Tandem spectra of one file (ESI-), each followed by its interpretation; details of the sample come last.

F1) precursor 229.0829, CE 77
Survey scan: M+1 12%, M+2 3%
peakList = [(74.026, 0.037), (78.066, 0.032), (82.030, 0.181, "C4H4NO-"), (84.046, 0.044, "C4H6NO-"), (85.041, 0.154, "C3H5N2O-"), (112.028, 0.078), (113.036, 0.100, "C4H5N2O2-"), (113.073, 0.034), (123.972, 0.039), (124.041, 0.049, "C6H6NO2-"), (128.036, 0.054, "C5H6NO3-"), (141.067, 1.000, "C6H9N2O2- (C3H4O3 lost)"), (167.047, 0.058, "C7H7N2O3- (C2H6O2 lost)"), (167.083, 0.059, "C8H11N2O2- (CH2O3 lost)"), (177.817, 0.032), (179.156, 0.037), (185.057, 0.707, "C7H9N2O4- (C2H4O lost)"), (229.083, 0.042, "precursor")]
Assignment: [M-H]- of C9H14N2O5; probably CC(O)C(NC(=O)C1CCC(=O)N1)C(=O)O or a near isomer. (p = 0.73). tR 437 s.
Chance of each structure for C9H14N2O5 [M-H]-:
- CC(O)C(NC(=O)C1CCC(=O)N1)C(=O)O: 0.73
- none of these: 0.27

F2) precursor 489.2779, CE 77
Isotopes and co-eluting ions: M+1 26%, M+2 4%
peakList = [(62.964, 0.083), (79.957, 0.013), (96.960, 0.020), (99.082, 0.023), (205.160, 0.011), (235.016, 0.023), (251.048, 0.225, "C12H12O4P-"), (267.080, 0.019), (268.085, 0.010), (283.111, 1.000, "C14H20O4P-"), (329.251, 0.028), (445.333, 0.014), (489.274, 0.010, "precursor")]
Assignment: Ion C28H42O5P-, likely [M-H]- of C28H43O5P; structure open. Likely class: Organic phosphoric acids and derivatives. (p = 0.85). tR 41 s.

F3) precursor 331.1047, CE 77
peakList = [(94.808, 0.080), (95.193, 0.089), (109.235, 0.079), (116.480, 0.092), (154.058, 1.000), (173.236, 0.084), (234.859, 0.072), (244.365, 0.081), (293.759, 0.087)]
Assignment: Tentative composition C15H15N4O5-. tR 375 s.

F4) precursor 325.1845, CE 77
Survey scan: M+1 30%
peakList = [(79.957, 0.222), (119.050, 0.096, "C8H7O-"), (148.877, 0.083), (183.013, 0.239, "C8H7O3S-"), (205.850, 0.080), (325.185, 1.000, "precursor")]
Assignment: Tentative composition C18H29O3S-. (p = 0.54). tR 12 s.
Chance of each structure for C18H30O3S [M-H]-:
- 2-dodecylbenzenesulfonic acid, CCCCCCCCCCCCc1ccccc1S(=O)(=O)O: 0.30
- none of these: 0.70

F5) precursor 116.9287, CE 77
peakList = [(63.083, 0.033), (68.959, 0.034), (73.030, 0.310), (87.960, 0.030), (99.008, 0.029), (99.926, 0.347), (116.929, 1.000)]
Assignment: No confident formula. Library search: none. tR 786 s.

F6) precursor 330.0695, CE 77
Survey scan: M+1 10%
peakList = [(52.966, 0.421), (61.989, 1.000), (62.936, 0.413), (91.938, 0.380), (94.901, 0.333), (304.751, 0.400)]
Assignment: Likely inorganic or metal-containing ion. (p = 0.65). tR 264 s.

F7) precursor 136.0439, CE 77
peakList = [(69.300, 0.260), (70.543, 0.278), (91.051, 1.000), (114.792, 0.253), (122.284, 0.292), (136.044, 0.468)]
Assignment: Tentative composition C4H10NO2S-. A better scan would help confirm this. Some main peaks are unassigned, so the spectrum may be mixed. tR 733 s.

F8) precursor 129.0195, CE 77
peakList = [(57.907, 0.192), (85.030, 1.000, "C4H5O2- (CO2 lost)")]
Assignment: Ion C5H5O4-, likely [M-H]- of C5H6O4; structure open. A better scan would help confirm this. (p = 0.92) The spectrum may be mixed. tR 180 s.
Chance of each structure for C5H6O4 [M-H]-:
- Monomethyl fumarate, COC(=O)C=CC(=O)O: 0.27
- Citraconic acid, CC(=CC(=O)O)C(=O)O: 0.08
- O=C1CCC(C(=O)O)O1: 0.03
- 2-(4-oxooxetan-2-yl)acetic acid, O=C(O)CC1CC(=O)O1: 0.03
- none of these: 0.59

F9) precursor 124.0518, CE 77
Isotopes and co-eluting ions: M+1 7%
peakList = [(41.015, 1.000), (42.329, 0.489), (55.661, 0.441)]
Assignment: The ion is C5H6N3O-. A better scan would help confirm this. (p = 0.98). tR 16 s.

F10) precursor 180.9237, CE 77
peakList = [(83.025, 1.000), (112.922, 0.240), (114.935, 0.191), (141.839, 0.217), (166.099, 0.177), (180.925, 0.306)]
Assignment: No confident formula. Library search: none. tR 282 s.

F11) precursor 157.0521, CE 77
peakList = [(49.965, 0.086), (50.943, 0.071), (51.060, 0.083), (59.014, 0.280), (65.015, 0.414, "C3HN2- (C5H4N2 lost)"), (80.011, 0.075), (89.015, 0.215), (90.010, 0.073, "C4N3- (C4H5N lost)"), (91.031, 0.162, "C5H3N2- (C3H2N2 lost)"), (113.097, 0.086), (115.031, 0.317), (116.026, 0.140), (118.928, 0.071), (130.041, 0.778, "C7H4N3- (HCN lost)"), (157.052, 1.000, "precursor")]
Assignment: Ion C8H5N4-, likely [M-H]- of C8H6N4; structure open. (p = 0.83) The spectrum may be mixed. tR 91 s.

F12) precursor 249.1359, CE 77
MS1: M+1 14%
peakList = [(67.030, 0.258, "C3H3N2-"), (80.917, 0.115), (88.072, 0.133), (169.098, 1.000, "C8H13N2O2- (C4H4N2 lost)")]
Assignment: Tentative composition C12H17N4O2-. (p = 0.67). tR 64 s.
Chance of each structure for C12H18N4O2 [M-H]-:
- Cyclo(histidyl-leucyl), CC(C)CC1NC(=O)C(Cc2cnc[nH]2)NC1=O: 0.46
- none of these: 0.54

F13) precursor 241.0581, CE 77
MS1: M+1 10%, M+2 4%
peakList = [(56.638, 0.213), (125.047, 1.000, "C4H5N4O-"), (132.031, 0.636, "C4H6NO4-"), (192.380, 0.240)]
Assignment: Ion C8H9N4O5-, likely [M-H]- of C8H10N4O5; structure open. (p = 1.00). tR 810 s.
Chance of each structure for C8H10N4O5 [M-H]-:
- 2-[[2-(1,2,4-triazol-1-yl)acetyl]amino]butanedioic acid, O=C(O)CC(NC(=O)Cn1cncn1)C(=O)O: 0.38
- 2-[[2-(triazol-1-yl)acetyl]amino]butanedioic acid, O=C(O)CC(NC(=O)Cn1ccnn1)C(=O)O: 0.04
- none of these: 0.58

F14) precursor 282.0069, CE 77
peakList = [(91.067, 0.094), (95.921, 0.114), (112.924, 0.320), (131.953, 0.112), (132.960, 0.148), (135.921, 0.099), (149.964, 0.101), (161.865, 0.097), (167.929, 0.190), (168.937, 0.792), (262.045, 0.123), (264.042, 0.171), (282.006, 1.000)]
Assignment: Likely inorganic or metal-containing ion. (p = 0.80). tR 449 s.

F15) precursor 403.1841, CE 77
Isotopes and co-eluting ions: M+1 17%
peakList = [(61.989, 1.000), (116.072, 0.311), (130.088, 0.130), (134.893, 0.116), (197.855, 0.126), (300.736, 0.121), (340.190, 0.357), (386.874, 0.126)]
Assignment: No confident formula. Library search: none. tR 63 s.

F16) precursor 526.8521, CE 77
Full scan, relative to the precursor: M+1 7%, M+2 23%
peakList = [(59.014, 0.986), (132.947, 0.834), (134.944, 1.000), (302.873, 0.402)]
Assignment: Likely inorganic or metal-containing ion. (p = 0.80). tR 485 s.

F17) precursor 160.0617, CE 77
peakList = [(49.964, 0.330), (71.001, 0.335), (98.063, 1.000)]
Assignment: The ion is C6H10NO4-. The spectrum may be mixed. tR 714 s.

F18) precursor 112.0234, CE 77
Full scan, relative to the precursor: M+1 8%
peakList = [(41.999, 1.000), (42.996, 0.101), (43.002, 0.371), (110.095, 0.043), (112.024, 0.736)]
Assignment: The ion is C4H3N2O2-. The selected precursor is its M+1 isotope peak. (p = 0.98). tR 105 s.

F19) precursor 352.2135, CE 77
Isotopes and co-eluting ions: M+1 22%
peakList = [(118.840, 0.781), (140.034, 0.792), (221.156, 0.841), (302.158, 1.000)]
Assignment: Tentative composition C19H30NO5-. Some main peaks are unassigned, so the spectrum may be mixed. tR 30 s.

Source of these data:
Instrument: Thermo Orbitrap Exploris 240
Sample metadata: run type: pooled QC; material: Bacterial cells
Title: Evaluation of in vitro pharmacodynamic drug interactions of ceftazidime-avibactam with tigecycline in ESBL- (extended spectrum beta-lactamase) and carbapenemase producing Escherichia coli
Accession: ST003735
